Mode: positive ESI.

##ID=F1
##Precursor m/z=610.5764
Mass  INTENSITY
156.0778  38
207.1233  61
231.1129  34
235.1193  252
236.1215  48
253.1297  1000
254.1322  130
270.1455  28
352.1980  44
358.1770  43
Formula candidates: C38H76NO4+, score 0.38. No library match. Elutes at 4.0 min.

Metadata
Species: Sorangium cellulosum
Mass spectrometer: maXis 4G
Preparation in this study: Culture extracts (pools of three biological replicates) and medium blank extracts; LC-MS on maXis 4G qTOF, auto-MS2 versus SPL-MS2 acquisition.
This injection: strain: So ceGT47; medium: H medium; method: auto-MS2; extract: culture extract
Title: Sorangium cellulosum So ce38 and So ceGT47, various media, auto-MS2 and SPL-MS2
Keywords: myxobacteria, Sorangium cellulosum, SPL-MS2
